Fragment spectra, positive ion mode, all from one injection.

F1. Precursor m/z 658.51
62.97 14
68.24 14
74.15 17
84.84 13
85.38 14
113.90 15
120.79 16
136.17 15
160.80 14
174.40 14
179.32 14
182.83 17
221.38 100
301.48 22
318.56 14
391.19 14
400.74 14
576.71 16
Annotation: Composition C33H72NO11+; not identified further. This scan alone may not settle the call. Eluted at 47 s. Energy setting: 30.

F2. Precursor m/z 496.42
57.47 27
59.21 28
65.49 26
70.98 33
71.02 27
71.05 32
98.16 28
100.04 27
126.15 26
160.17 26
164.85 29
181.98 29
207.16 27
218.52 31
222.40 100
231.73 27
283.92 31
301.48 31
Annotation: Composition C26H58NO7+; not identified further. This scan alone may not settle the call. Eluted at 51 s. Energy setting: 30.

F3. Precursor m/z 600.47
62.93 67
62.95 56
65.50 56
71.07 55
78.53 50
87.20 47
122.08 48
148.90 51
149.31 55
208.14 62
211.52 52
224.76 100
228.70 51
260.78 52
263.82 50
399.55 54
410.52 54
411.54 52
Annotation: Composition C30H66NO10+; not identified further. This scan alone may not settle the call. Eluted at 50 s. Energy setting: 30.

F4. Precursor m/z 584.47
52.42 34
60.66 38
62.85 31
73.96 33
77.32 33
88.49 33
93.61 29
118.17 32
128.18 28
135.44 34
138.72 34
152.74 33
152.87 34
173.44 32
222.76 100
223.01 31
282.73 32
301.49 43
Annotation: Best ion formula, uncertain: C30H66NO9+. This scan alone may not settle the call. Eluted at 49 s. Energy setting: 30.

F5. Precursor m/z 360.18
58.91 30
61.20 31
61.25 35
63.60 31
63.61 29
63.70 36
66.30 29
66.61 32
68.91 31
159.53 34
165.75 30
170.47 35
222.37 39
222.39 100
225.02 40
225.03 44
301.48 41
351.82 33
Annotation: Best ion formula, uncertain: C20H26NO5+. This ion alone may not settle the call. Eluted at 44 s. Energy setting: 30.

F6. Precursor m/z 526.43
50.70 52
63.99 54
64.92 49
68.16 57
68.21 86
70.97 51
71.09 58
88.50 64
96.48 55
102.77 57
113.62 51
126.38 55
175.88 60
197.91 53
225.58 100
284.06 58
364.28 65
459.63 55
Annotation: Composition C27H60NO8+; not identified further. This scan alone may not settle the call. Eluted at 45 s. Energy setting: 30.

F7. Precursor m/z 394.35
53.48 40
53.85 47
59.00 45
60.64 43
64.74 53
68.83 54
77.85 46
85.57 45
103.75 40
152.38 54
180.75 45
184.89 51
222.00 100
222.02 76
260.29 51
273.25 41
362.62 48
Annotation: Composition C21H48NO5+; not identified further. This scan alone may not settle the call. Eluted at 46 s. Energy setting: 30.

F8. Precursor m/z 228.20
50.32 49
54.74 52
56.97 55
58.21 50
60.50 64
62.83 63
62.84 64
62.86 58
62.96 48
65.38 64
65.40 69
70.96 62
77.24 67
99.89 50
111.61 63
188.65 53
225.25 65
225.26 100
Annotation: Composition C13H26NO2+; not identified further. This scan alone may not settle the call. The spectrum may be mixed. Eluted at 44 s. Energy setting: 30.

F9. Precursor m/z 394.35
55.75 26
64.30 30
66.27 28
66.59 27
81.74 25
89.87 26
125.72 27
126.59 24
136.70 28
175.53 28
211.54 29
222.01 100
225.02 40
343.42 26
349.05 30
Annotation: Composition C21H48NO5+; not identified further. This scan alone may not settle the call. Eluted at 52 s. Energy setting: 30.

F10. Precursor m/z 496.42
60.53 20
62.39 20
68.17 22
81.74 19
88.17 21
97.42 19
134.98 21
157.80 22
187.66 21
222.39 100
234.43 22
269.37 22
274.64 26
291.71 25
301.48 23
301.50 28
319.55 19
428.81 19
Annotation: Composition C26H58NO7+; not identified further. This scan alone may not settle the call. Eluted at 44 s. Energy setting: 30.

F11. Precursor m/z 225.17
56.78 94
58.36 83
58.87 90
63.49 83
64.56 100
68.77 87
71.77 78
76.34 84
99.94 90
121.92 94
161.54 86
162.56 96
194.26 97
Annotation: Best ion formula, uncertain: C10H25O5+. This ion alone may not settle the call. Eluted at 49 s. Energy setting: 30.

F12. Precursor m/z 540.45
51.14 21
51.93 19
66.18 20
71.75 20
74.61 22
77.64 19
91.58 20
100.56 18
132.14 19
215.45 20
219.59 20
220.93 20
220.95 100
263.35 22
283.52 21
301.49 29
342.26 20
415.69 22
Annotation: Best ion formula, uncertain: C28H62NO8+. This scan alone may not settle the call. Eluted at 47 s. Energy setting: 30.

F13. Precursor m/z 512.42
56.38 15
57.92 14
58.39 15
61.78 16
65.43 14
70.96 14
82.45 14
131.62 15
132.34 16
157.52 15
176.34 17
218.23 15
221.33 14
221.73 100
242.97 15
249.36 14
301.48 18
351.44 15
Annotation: Composition C26H58NO8+; not identified further. This scan alone may not settle the call. Eluted at 48 s. Energy setting: 30.

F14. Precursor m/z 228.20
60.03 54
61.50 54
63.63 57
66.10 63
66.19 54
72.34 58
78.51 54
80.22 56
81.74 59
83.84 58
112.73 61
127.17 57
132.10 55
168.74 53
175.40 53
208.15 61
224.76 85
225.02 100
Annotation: Composition C13H26NO2+; not identified further. This scan alone may not settle the call. The spectrum may be mixed. Eluted at 50 s. Energy setting: 30.

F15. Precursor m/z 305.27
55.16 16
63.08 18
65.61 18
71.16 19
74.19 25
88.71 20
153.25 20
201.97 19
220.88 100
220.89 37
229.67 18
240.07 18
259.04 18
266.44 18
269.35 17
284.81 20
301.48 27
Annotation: Best ion formula, uncertain: C17H37O4+. The call may need more than this one scan. Eluted at 48 s. Energy setting: 30.

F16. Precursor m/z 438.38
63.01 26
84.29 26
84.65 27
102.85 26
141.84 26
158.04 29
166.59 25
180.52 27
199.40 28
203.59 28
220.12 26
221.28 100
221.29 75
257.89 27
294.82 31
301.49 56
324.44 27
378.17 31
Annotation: Composition C23H52NO6+; not identified further. This scan alone may not settle the call. Eluted at 50 s. Energy setting: 30.

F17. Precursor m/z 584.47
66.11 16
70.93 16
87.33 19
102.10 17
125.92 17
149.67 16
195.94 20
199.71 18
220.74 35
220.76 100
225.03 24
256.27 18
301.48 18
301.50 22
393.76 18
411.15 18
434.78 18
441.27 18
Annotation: Best ion formula, uncertain: C30H66NO9+. This scan alone may not settle the call. Eluted at 43 s. Energy setting: 30.

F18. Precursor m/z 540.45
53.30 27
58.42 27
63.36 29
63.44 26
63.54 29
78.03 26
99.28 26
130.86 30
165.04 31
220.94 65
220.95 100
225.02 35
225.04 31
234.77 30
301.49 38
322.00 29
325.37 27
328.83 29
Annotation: Composition C28H62NO8+; not identified further. This scan alone may not settle the call. Eluted at 53 s. Energy setting: 30.

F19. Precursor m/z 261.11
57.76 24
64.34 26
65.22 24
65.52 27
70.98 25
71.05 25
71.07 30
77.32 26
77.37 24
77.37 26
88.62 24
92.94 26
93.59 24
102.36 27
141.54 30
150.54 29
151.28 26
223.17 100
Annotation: Composition C13H18NaO4+; not identified further. This ion alone may not settle the call. Eluted at 53 s. Energy setting: 30.

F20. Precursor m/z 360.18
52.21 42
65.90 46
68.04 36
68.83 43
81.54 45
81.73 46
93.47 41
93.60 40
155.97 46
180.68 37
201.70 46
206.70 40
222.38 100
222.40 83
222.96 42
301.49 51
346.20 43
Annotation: Best ion formula, uncertain: C20H26NO5+. This ion alone may not settle the call. Eluted at 51 s. Energy setting: 30.

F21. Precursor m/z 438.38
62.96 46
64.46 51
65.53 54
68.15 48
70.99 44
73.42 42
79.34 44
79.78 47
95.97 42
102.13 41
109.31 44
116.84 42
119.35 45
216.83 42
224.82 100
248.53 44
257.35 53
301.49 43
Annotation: Composition C23H52NO6+; not identified further. This scan alone may not settle the call. Eluted at 45 s. Energy setting: 30.

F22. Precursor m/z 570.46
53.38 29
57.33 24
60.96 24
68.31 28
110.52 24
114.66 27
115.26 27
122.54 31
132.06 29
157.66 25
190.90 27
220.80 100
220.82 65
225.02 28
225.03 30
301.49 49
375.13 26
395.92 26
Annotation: Composition C29H64NO9+; not identified further. This scan alone may not settle the call. Eluted at 45 s. Energy setting: 30.

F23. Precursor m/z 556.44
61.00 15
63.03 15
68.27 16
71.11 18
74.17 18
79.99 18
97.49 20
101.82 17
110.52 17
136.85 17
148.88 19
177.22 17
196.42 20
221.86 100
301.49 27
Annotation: Composition C28H62NO9+; not identified further. This scan alone may not settle the call. Eluted at 48 s. Energy setting: 30.

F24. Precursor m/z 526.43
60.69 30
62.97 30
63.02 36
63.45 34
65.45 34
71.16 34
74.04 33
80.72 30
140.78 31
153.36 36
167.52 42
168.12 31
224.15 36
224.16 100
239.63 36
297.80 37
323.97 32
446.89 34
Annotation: Composition C27H60NO8+; not identified further. This scan alone may not settle the call. Eluted at 50 s. Energy setting: 30.

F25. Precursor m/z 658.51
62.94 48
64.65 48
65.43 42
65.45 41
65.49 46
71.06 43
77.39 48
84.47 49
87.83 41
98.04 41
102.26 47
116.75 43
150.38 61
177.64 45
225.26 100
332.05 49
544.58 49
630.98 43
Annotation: Composition C33H72NO11+; not identified further. This scan alone may not settle the call. Eluted at 52 s. Energy setting: 30.

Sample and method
Acquired on: Thermo Q Exactive HF-X Orbitrap
Method: reversed phase C30, polarity switching
Run type: pooled QC
Sample: sample source: Plasma VLDL Fraction; material: Blood (plasma); sec fraction: QC Pool
Data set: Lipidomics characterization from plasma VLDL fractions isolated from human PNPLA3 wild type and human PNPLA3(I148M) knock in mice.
